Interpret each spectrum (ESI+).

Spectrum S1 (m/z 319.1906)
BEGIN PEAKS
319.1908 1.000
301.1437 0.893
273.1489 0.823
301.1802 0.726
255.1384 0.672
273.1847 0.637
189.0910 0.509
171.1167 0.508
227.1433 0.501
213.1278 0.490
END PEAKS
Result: Precursor loses H2O to 301.1802, CH2O2 to 273.1847, C2H6O to 273.1489. Assigned ions: 301.1802 C19H25O3+, 273.1489 C17H21O3+, 255.1384 C17H19O2+. Composition C19H27O4+; not identified further. It comes off at 7.4 min.

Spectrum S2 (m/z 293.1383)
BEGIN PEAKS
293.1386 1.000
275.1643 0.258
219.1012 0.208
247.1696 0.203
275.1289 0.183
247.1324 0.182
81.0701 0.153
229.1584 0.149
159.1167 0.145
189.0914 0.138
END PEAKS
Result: Precursor loses H2O to 275.1289, CH2O2 to 247.1324. Fragment formulas: 275.1289 C16H19O4+, 247.1324 C15H19O3+, 219.1012 C13H15O3+, 81.0701 C6H9+. Composition C16H21O5+; not identified further. It comes off at 7.9 min.

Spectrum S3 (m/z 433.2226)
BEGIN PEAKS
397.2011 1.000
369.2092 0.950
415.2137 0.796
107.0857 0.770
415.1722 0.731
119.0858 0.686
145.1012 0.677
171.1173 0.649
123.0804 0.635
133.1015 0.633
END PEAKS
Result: Precursor loses 2 H2O to 397.2011. Composition C24H33O7+; not identified further. This scan alone may not settle the call. It comes off at 7.5 min.

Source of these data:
Source given for the study: environmental samples
Mass spectrometer: Q Exactive
Extract: solid phase extraction (PPL), methanol
Setting: AMZ
Method: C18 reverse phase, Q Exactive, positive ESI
Latitude and longitude as deposited: 18.50 N, 108.50 W
Material: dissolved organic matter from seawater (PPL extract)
Dataset: Lab ETNP 2017 and 2018
MassIVE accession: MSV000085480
